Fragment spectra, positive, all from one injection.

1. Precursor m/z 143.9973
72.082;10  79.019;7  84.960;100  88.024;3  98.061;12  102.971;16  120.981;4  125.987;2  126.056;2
Likely calcium adduct ion: CaC3H6NO3+. Elutes at 81 s.

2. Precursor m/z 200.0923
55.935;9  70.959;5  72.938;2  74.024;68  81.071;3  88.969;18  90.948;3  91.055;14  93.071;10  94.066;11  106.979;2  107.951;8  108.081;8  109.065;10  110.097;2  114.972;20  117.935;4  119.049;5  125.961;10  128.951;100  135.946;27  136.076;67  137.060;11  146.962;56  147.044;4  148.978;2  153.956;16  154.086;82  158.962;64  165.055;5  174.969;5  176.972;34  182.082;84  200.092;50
The ion is C9H14NO4+. Elutes at 89 s.
Possible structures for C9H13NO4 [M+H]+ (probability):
  0.06 2-amino-4-but-2-ynylpentanedioic acid, CC#CCC(CC(N)C(=O)O)C(=O)O
  0.05 NC1(C(=O)O)C(O)CC2CC(=O)CC21
  0.03 NC(CC1(O)C=CC(O)C=C1)C(=O)O (in silico)
  0.86 not listed
Fragment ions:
  200.092 = C9H14NO4+ precursor
  182.082 = C9H12NO3+
  165.055 = C9H9O3+
  154.086 = C8H12NO2+
  137.060 = C8H9O2+
  136.076 = C8H10NO+
  119.049 = C8H7O+
  109.065 = C7H9O+
  108.081 = C7H10N+
  94.066 = C6H8N+
  93.071 = C7H9+
  91.055 = C7H7+
  74.024 = C2H4NO2+

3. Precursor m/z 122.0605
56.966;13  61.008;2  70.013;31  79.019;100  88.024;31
Ion formula probably C7H8NO+. Possibly formed in the source. Elutes at 96 s.
Fragment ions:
  79.019 = C5H3O+

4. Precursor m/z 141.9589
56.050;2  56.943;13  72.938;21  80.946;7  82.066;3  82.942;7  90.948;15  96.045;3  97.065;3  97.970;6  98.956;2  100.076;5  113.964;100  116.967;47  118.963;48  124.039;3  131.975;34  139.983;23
Reads as inorganic or metal-containing ion. Elutes at 98 s.

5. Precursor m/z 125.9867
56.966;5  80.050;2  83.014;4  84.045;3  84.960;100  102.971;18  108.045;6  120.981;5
Likely calcium adduct ion: CaC3H4NO2+. Elutes at 99 s.

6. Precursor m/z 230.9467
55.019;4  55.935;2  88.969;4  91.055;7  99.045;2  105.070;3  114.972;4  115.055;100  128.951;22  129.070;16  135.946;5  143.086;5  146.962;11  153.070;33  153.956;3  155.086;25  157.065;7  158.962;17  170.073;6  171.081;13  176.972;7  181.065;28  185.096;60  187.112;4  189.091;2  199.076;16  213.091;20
Reads as inorganic or metal-containing ion. A better scan would help confirm this. Elutes at 102 s.

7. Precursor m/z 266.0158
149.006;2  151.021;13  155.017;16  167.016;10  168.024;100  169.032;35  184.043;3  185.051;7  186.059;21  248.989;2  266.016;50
Mass differences fit SO3 to 186.059. Tentative formulas, best first: C8H12NO5S2+ 0.66. If right, neutral C8H11NO5S2, [M+H]+. Under C8H12NO5S2+: peaks explained: 186.059 C8H12NO2S+, 169.032 C8H9O2S+, 167.016 C8H7O2S+, 155.017 C7H7O2S+. Elutes at 103 s.

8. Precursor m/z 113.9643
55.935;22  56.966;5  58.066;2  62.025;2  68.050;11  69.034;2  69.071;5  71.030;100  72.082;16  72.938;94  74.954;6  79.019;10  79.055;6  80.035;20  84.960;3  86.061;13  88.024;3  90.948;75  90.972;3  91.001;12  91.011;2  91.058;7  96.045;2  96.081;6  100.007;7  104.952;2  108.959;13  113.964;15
Likely iron adduct ion: FeC2H4NO+. Elutes at 113 s.

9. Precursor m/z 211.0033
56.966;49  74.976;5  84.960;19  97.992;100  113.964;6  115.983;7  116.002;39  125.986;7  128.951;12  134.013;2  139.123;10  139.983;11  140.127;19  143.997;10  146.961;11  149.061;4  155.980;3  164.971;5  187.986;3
Likely calcium adduct ion: CaC6H7N2O4+. Elutes at 117 s.

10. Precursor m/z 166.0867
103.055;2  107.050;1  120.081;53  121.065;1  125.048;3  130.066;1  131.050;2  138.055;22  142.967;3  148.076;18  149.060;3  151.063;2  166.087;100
Likely Phenylalanine, NC(Cc1ccccc1)C(=O)O (C9H11NO2, [M+H]+). Elutes at 118 s.
Possible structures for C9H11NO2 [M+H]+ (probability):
  0.73 Phenylalanine, NC(Cc1ccccc1)C(=O)O
  0.27 not listed
Fragment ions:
  166.087 = C9H12NO2+ precursor
  149.060 = C9H9O2+
  148.076 = C9H10NO+
  138.055 = C7H8NO2+
  131.050 = C9H7O+
  120.081 = C8H10N+ phenylalanine immonium
  103.055 = C8H7+

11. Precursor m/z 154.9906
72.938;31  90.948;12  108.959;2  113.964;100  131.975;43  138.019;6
Reads as inorganic or metal-containing ion. Elutes at 127 s.

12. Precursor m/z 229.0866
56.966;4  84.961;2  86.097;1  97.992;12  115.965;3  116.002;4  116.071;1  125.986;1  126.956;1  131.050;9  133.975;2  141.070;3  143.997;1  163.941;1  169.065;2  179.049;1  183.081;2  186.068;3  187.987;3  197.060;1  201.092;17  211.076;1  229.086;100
Likely Desmethoxyyangonin, COc1cc(C=Cc2ccccc2)oc(=O)c1 (C14H12O3, [M+H]+). Likely class: Kavalactones. Elutes at 152 s.
Possible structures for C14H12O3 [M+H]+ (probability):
  0.73 Desmethoxyyangonin, COc1cc(C=Cc2ccccc2)oc(=O)c1
  0.04 2-methoxy-6-[(E)-2-phenylethenyl]pyran-4-one, COc1cc(=O)cc(C=Cc2ccccc2)o1
  0.23 not listed
Fragment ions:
  229.086 = C14H13O3+ precursor
  211.076 = C14H11O2+
  201.092 = C13H13O2+
  197.060 = C13H9O2+
  186.068 = C12H10O2+•
  183.081 = C13H11O+
  179.049 = C13H7O+
  169.065 = C12H9O+
  141.070 = C11H9+
  131.050 = C9H7O+

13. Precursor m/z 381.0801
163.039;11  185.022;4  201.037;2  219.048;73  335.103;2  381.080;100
Likely formula C15H18O10 ([M+Na]+, ion C15H18NaO10+). Elutes at 164 s.
Possible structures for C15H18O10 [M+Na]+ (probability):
  0.14 O=C(C=Cc1ccc(O)c(O)c1)OOCC1OC(O)C(O)C(O)C1O
  0.86 not listed
Fragment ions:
  381.080 = C15H18NaO10+ precursor
  219.048 = C6H12NaO7+
  185.022 = C9H6NaO3+
  163.039 = C9H7O3+

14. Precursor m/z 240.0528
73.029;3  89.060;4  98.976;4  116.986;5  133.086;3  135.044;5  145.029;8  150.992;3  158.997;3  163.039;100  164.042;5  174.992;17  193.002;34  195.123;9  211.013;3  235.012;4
Likely calcium adduct ion: CaC6H16O7+. Elutes at 165 s.

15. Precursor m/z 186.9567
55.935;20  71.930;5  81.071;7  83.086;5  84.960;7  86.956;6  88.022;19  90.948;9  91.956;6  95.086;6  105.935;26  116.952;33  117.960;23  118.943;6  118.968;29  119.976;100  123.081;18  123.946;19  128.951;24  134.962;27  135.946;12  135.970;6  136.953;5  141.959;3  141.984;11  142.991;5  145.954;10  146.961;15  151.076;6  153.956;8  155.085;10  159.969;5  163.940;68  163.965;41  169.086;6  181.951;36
Reads as inorganic or metal-containing ion. Elutes at 175 s.

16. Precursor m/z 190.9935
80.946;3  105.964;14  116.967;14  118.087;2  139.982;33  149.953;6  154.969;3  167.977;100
Reads as inorganic or metal-containing ion. Elutes at 177 s.

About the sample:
Source: Piper betle
MS platform: Q Exactive
Material: leaf
Title: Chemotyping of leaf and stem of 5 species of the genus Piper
